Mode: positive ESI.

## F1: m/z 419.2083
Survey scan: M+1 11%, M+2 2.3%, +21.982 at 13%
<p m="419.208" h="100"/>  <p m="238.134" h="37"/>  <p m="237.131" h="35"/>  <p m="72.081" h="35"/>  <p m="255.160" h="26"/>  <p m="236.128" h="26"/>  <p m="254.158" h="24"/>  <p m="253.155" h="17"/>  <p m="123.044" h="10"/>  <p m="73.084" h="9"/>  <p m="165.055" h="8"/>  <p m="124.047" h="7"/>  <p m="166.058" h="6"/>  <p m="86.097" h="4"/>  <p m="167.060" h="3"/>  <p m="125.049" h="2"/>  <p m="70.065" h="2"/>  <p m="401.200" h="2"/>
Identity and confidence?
By mass alone: 123.044 C7H7O2+, 86.097 C5H12N+, 72.081 C4H10N+, 70.065 C4H8N+. No formula scored well. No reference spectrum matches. Observed at 7.6 min. Collision energy 30.

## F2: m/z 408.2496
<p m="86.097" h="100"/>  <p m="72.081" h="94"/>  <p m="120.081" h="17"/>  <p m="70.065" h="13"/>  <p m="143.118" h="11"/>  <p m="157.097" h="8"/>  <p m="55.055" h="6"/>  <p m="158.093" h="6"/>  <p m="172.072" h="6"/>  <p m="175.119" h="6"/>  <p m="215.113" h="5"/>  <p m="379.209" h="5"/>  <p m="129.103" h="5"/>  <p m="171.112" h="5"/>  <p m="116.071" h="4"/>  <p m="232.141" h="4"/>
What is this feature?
Ion formula probably C21H34N3O5+. This spectrum alone may not be enough to confirm it. Observed at 7.6 min. Collision energy 30.
Peaks: 55.055 C4H7+ | 70.065 C4H8N+ | 72.081 C4H10N+ | 86.097 C5H12N+ | 116.071 C5H10NO2+ | 120.081 C8H10N+ | 129.103 C6H13N2O+ | 143.118 C7H15N2O+ | 157.097 C7H13N2O2+ | 158.093 C6H12N3O2+ | 171.112 C8H15N2O2+ | 172.072 C6H10N3O3+
Candidates for C21H33N3O5 [M+H]+, with the chance of each: 0.14 Tyr-Leu-Leu, CC(C)CC(NC(=O)C(CC(C)C)NC(=O)C(N)Cc1ccc(O)cc1)C(=O)O | 0.09 Neurotensin 11-13, CCC(C)C(NC(=O)C(N)Cc1ccc(O)cc1)C(=O)NC(CC(C)C)C(=O)O | 0.04 Tyr-Leu-Ile, CCC(C)C(NC(=O)C(CC(C)C)NC(=O)C(N)Cc1ccc(O)cc1)C(=O)O | 0.73 none of these

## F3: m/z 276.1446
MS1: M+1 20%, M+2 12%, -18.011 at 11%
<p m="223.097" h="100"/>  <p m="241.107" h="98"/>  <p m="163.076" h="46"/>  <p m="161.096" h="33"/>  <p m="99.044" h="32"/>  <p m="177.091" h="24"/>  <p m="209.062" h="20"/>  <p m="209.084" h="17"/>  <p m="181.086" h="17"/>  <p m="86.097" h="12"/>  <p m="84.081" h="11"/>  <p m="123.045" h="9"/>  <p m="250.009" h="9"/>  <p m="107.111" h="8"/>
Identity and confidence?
Ion C12H22NO6+, likely [M+NH4]+ of C12H18O6; structure open. Observed at 7.7 min. Collision energy 30.
Peaks: 99.044 C5H7O2+ | 123.045 C7H7O2+ | 161.096 C11H13O+ | 163.076 C10H11O2+ | 177.091 C11H13O2+ | 181.086 C10H13O3+ | 223.097 C12H15O4+ | 241.107 C12H17O5+

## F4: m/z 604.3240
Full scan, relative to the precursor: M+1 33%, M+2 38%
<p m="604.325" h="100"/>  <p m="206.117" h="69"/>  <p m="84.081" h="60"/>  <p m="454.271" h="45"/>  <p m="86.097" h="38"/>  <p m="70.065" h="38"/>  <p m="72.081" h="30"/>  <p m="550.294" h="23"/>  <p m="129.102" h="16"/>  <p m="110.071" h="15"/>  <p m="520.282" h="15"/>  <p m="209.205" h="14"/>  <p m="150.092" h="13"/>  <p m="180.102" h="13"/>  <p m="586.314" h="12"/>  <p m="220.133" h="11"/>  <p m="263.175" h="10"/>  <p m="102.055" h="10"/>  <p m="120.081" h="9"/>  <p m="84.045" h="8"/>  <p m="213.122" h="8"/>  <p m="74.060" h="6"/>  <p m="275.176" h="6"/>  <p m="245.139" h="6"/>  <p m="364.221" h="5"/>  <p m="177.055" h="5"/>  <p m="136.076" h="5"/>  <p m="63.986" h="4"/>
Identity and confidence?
Precursor loses H2O to 586.314. By mass alone: 150.092 C9H12NO+, 136.076 C8H10NO+, 129.102 C6H13N2O+, 120.081 C8H10N+, 110.071 C5H8N3+, 102.055 C4H8NO2+, 86.097 C5H12N+, 84.081 C5H10N+, 74.060 C3H8NO+, 72.081 C4H10N+, 70.065 C4H8N+. Possible markers: 110.071 (histidine immonium), 86.097 (leucine or isoleucine immonium), 84.081 (lysine or pipecolate immonium). No formula scored well. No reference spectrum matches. Observed at 7.7 min. Collision energy 30.

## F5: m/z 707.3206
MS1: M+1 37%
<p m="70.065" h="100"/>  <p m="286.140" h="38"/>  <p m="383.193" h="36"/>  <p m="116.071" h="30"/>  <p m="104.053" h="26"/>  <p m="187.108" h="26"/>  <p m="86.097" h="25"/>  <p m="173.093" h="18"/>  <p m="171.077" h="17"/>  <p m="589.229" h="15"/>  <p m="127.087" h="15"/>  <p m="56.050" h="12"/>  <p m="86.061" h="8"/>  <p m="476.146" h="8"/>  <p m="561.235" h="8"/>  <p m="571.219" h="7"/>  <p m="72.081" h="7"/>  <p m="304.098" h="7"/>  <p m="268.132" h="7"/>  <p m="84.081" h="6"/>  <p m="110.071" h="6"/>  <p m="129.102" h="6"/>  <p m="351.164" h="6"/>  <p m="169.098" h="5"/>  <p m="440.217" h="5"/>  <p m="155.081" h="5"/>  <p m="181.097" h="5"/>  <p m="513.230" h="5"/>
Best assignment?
By mass alone: 173.093 C7H13N2O3+, 171.077 C7H11N2O3+, 169.098 C8H13N2O2+, 129.102 C6H13N2O+, 127.087 C6H11N2O+, 116.071 C5H10NO2+, 110.071 C5H8N3+, 86.061 C4H8NO+, 84.081 C5H10N+, 72.081 C4H10N+, 70.065 C4H8N+, 56.050 C3H6N+. Possible markers: 70.065 (proline immonium). No formula scored well. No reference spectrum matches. Observed at 7.7 min. Collision energy 30.

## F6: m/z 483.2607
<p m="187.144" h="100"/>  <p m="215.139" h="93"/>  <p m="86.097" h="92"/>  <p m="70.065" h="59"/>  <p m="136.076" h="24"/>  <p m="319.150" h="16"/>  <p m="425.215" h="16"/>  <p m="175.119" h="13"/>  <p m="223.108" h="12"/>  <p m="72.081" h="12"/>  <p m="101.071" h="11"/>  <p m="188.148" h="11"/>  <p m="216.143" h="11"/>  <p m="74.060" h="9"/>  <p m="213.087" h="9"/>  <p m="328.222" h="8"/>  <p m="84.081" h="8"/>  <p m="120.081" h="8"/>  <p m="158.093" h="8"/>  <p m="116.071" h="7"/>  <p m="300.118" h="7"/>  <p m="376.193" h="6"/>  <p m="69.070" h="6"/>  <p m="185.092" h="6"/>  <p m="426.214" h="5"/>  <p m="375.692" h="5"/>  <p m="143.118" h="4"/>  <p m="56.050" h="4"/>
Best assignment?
By mass alone: 158.093 C6H12N3O2+, 136.076 C8H10NO+, 120.081 C8H10N+, 116.071 C5H10NO2+, 101.071 C4H9N2O+, 86.097 C5H12N+, 84.081 C5H10N+, 74.060 C3H8NO+, 72.081 C4H10N+, 70.065 C4H8N+, 69.070 C5H9+. Possible markers: 136.076 (tyrosine immonium), 86.097 (leucine or isoleucine immonium), 70.065 (proline immonium). Tentative formulas, best first: C26H35N4O5+, score 0.09. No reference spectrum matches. The spectrum may be mixed. Observed at 7.9 min. Collision energy 30.

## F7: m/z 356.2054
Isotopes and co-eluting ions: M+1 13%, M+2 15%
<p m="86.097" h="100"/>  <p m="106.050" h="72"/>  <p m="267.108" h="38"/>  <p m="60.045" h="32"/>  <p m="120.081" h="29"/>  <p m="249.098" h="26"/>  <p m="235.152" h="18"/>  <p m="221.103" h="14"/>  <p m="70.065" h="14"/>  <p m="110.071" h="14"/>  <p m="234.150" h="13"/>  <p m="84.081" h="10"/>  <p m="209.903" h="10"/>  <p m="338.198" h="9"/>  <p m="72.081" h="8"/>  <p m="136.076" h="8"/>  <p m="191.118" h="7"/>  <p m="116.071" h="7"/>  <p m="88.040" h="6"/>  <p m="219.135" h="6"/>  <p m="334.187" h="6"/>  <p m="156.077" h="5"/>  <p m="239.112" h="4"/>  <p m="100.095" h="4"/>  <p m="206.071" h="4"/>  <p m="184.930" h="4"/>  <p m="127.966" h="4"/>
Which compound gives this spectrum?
By mass alone: 136.076 C8H10NO+, 120.081 C8H10N+, 116.071 C5H10NO2+, 110.071 C5H8N3+, 106.050 C3H8NO3+, 88.040 C3H6NO2+, 86.097 C5H12N+, 84.081 C5H10N+, 72.081 C4H10N+, 70.065 C4H8N+, 60.045 C2H6NO+. Possible markers: 120.081 (phenylalanine immonium), 86.097 (leucine or isoleucine immonium). No formula scored well. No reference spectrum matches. Observed at 7.9 min. Collision energy 30.

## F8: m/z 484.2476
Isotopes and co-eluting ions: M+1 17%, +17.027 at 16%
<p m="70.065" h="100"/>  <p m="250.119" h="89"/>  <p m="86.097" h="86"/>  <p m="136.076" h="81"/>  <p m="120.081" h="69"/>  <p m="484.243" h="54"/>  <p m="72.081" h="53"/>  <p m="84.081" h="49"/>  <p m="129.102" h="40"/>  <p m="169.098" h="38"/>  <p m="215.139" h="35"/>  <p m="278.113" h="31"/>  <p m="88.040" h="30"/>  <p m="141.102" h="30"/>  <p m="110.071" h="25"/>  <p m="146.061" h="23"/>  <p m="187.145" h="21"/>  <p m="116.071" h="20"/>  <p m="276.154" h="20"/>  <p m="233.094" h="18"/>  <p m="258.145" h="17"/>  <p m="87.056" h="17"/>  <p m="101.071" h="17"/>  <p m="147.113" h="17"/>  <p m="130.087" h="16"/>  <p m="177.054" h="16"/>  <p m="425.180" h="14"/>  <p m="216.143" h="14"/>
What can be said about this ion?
By mass alone: 147.113 C6H15N2O2+, 141.102 C7H13N2O+, 136.076 C8H10NO+, 130.087 C6H12NO2+, 129.102 C6H13N2O+, 120.081 C8H10N+, 116.071 C5H10NO2+, 110.071 C5H8N3+, 101.071 C4H9N2O+, 88.040 C3H6NO2+, 87.056 C3H7N2O+, 86.097 C5H12N+, 72.081 C4H10N+, 70.065 C4H8N+. Possible markers: 136.076 (tyrosine immonium), 120.081 (phenylalanine immonium), 110.071 (histidine immonium). Tentative formulas, best first: C23H38N3O6S+, score 0.37. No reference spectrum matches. Observed at 7.9 min. Collision energy 30.

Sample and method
Instrument: Thermo Q Exactive Orbitrap
Preparation in this study: Intestinal contents lysed in acetonitrile/methanol/ammonium bicarbonate, proteins precipitated with methanol, dried and reconstituted; RPLC positive mode on Hypersil Gold C18, Q Exactive HF Orbitrap, 30 min gradient.
This injection: run type: pooled QC; material: Feces; chromatography: Reversed phase; Thermo Hypersil GOLD aQ (100 x 2.1mm,1.9um)
Dataset: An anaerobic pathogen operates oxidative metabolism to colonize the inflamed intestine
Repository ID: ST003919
